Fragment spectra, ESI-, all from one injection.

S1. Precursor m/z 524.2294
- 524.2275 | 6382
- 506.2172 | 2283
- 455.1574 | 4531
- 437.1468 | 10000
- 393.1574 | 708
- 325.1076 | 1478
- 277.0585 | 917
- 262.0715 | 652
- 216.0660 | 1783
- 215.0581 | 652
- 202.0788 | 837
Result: Ion formula probably C29H34NO8-.
Assigned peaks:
524.2275 C29H34NO8- precursor
506.2172 C29H32NO7- loss of H2O
455.1574 C24H25NO8-•
325.1076 C19H17O5-
262.0715 C13H12NO5-
216.0660 C12H10NO3-

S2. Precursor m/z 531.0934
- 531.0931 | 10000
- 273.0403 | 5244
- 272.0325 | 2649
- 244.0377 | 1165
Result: Ion formula probably C28H19O11-.
Assigned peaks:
531.0931 C28H19O11- precursor
273.0403 C14H9O6-
272.0325 C14H8O6-•
244.0377 C13H8O5-•

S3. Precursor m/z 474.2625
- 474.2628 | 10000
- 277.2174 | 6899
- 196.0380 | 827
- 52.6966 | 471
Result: Ion C23H41NO7P-, likely [M-H]- of C23H42NO7P; structure open.
Assigned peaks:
474.2628 C23H41NO7P- precursor
277.2174 C18H29O2-
196.0380 C5H11NO5P-

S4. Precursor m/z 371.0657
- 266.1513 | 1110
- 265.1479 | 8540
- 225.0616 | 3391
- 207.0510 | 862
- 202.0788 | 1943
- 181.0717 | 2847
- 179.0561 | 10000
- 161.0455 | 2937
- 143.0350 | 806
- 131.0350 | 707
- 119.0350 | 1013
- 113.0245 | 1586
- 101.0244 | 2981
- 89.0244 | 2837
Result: Low-mass fragments fit 161.0455 C6H9O5-, 143.0350 C6H7O4-, 131.0350 C5H7O4-, 119.0350 C4H7O4-, 113.0245 C5H5O3-, 101.0244 C4H5O3-, 89.0244 C3H5O3-. Possible markers: 161.0455 (hexose fragment), 113.0245 (hexuronic acid or hexose fragment), 89.0244 (lactate). No confident formula. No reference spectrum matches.

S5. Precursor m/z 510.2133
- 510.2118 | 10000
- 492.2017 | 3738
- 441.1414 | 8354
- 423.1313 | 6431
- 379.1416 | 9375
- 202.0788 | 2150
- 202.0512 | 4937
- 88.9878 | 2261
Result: Ion C28H32NO8-, likely [M-H]- of C28H33NO8; structure open.
Assigned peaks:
510.2118 C28H32NO8- precursor
492.2017 C28H30NO7- loss of H2O
423.1313 C23H21NO7-•
379.1416 C22H21NO5-•
202.0512 C11H8NO3-
88.9878 C2HO4-

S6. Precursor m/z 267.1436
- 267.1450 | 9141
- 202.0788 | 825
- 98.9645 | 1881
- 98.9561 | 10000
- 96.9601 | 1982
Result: Likely inorganic or metal-containing ion.

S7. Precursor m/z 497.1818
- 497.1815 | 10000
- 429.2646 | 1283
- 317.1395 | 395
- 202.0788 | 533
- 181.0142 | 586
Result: Ion formula probably C27H29O9-. Another ion of the same compound would help confirm this.
Assigned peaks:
497.1815 C27H29O9- precursor
317.1395 C18H21O5-
181.0142 C8H5O5-

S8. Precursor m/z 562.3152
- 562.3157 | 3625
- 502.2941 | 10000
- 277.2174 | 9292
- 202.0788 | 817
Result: Probably LPC 18:3, C26H48NO7P, as [M+HCOO]-.
Assigned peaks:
562.3157 C27H49NO9P- precursor
502.2941 C25H45NO7P- loss of C2H4O2
277.2174 C18H29O2-

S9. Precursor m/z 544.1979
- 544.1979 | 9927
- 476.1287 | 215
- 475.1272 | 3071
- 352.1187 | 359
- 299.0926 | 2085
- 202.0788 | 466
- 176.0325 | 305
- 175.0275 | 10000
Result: Tentative formulas, best first: C31H30NO8- (score 0.83, explains 95%). If right, neutral C31H31NO8, [M-H]-. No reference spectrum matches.

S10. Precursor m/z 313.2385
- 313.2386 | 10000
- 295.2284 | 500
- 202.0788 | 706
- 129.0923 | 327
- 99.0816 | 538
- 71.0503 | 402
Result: Ion C18H33O4-, likely [M-H]- of C18H34O4; structure open. Class: Fatty Acyls.
Assigned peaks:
313.2386 C18H33O4- precursor
295.2284 C18H31O3- loss of H2O
129.0923 C7H13O2-
99.0816 C6H11O-
71.0503 C4H7O-

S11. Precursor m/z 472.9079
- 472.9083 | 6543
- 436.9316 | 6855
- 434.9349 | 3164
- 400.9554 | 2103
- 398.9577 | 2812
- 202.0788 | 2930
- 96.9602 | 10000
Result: Likely inorganic or metal-containing ion.

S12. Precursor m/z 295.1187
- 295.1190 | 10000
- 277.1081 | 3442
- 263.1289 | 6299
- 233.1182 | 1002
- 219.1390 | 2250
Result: Ion C15H19O6-, likely [M-H]- of C15H20O6; structure open.
Assigned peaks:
295.1190 C15H19O6- precursor
277.1081 C15H17O5- loss of H2O
233.1182 C14H17O3- loss of CH2O3

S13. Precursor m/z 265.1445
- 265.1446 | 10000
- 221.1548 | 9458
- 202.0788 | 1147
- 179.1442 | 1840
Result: Ion C15H21O4-, likely [M-H]- of C15H22O4; structure open.
Assigned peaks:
265.1446 C15H21O4- precursor
221.1548 C14H21O2- loss of CO2
179.1442 C12H19O- loss of C3H2O3

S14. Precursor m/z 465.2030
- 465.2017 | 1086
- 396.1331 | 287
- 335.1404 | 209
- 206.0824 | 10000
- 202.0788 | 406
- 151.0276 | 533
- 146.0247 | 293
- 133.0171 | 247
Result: Ion C26H29N2O6-, likely [M-H]- of C26H30N2O6; structure open.
Assigned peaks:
465.2017 C26H29N2O6- precursor
206.0824 C11H12NO3-

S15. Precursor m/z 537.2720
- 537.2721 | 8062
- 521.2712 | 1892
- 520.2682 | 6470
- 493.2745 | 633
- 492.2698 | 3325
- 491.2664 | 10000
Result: Ion formula probably C29H37N4O6-.
Assigned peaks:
537.2721 C29H37N4O6- precursor
520.2682 C29H36N4O5-•
491.2664 C28H35N4O4- loss of CH2O2

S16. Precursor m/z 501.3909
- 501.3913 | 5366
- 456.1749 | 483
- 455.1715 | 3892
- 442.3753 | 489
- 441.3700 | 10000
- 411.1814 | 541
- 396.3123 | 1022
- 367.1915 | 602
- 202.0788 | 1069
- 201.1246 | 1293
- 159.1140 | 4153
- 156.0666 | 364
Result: Losses from the precursor: C2H4O2 to 441.3700. Low-mass fragments fit 159.1140 C7H15N2O2-. No confident formula. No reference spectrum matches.

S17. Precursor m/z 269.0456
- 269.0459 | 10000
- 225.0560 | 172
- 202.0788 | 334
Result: Ion C15H9O5-, likely [M-H]- of C15H10O5; structure open.

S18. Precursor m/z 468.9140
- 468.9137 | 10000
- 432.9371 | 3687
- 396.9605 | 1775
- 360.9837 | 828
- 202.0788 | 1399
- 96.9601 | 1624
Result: Likely inorganic or metal-containing ion.

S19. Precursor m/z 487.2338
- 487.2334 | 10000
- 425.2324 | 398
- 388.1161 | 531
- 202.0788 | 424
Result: Ion C27H35O8-, likely [M-H]- of C27H36O8; structure open.
Assigned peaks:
487.2334 C27H35O8- precursor
425.2324 C26H33O5- loss of CH2O3
388.1161 C20H20O8-•

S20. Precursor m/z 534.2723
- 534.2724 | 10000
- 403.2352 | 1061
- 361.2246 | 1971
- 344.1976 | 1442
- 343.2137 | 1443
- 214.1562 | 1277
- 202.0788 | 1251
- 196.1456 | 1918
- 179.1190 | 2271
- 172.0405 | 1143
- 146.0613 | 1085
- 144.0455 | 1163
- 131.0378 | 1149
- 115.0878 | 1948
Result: Ion C29H36N5O5-, likely [M-H]- of C29H37N5O5; structure open.
Assigned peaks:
534.2724 C29H36N5O5- precursor
403.2352 C21H31N4O4-
361.2246 C19H29N4O3-
344.1976 C19H26N3O3-
343.2137 C19H27N4O2-
214.1562 C10H20N3O2-
196.1456 C10H18N3O-
179.1190 C10H15N2O-
172.0405 C10H6NO2-
146.0613 C9H8NO-
144.0455 C9H6NO-
131.0378 C8H5NO-•
115.0878 C5H11N2O-

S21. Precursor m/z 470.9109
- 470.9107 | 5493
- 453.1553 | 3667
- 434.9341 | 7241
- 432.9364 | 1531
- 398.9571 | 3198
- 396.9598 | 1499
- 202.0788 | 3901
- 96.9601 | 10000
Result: Likely inorganic or metal-containing ion.

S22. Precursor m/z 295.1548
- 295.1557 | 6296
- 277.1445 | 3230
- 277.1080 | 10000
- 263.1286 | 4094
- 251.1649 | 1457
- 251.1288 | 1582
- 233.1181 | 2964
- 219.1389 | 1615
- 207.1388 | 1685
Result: Ion formula probably C16H23O5-.
Assigned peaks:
295.1557 C16H23O5- precursor
277.1445 C16H21O4- loss of H2O
263.1286 C15H19O4- loss of CH4O
251.1649 C15H23O3- loss of CO2
251.1288 C14H19O4- loss of C2H4O
233.1181 C14H17O3- loss of C2H6O2
219.1389 C14H19O2- loss of C2H4O3
207.1388 C13H19O2- loss of C3H4O3

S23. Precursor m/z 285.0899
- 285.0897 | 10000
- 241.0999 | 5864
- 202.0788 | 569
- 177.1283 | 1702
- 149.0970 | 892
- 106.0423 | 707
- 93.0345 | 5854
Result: Ion C14H18ClO4-, likely [M-H]- of C14H19ClO4; structure open.
Chance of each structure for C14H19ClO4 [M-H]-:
6% CCCCCCCc1cc(O)c(Cl)c(O)c1C(=O)O (in silico)
5% CCCCCCCc1c(Cl)c(O)cc(O)c1C(=O)O (in silico)
89% something else
Assigned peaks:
285.0897 C14H18ClO4- precursor
241.0999 C13H18ClO2- loss of CO2
177.1283 C12H17O-
149.0970 C10H13O-
106.0423 C7H6O-•
93.0345 C6H5O-

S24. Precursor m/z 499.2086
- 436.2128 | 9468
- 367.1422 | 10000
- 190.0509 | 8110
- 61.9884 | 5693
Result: Ion formula probably C26H31N2O8-.
Assigned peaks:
367.1422 C21H21NO5-•
190.0509 C10H8NO3-

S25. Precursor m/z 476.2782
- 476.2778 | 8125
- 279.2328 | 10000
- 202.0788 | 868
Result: Ion C23H43NO7P-, likely [M-H]- of C23H44NO7P; structure open.
Assigned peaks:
476.2778 C23H43NO7P- precursor
279.2328 C18H31O2-

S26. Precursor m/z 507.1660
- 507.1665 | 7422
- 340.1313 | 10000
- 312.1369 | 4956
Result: Ion C28H27O9-, likely [M-H]- of C28H28O9; structure open. This scan alone may not settle the call.
Assigned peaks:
507.1665 C28H27O9- precursor
340.1313 C20H20O5-•
312.1369 C19H20O4-•

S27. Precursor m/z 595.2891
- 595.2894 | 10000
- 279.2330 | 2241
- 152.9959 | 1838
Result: Probably LPI 18:2, C27H49O12P, as [M-H]-.
Assigned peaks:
595.2894 C27H48O12P- precursor
279.2330 C18H31O2-
152.9959 C3H6O5P-

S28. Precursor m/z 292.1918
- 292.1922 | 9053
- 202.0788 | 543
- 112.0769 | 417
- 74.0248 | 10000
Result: Ion C17H26NO3-, likely [M-H]- of C17H27NO3; structure open.
Assigned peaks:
292.1922 C17H26NO3- precursor
112.0769 C6H10NO-
74.0248 C2H4NO2-

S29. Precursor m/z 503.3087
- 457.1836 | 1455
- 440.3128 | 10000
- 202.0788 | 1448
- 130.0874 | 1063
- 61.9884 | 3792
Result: Low-mass fragments fit 130.0874 C6H12NO2-. Tentative formulas, best first: C23H43N4O8- (score 0.20, explains 86%). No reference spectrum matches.
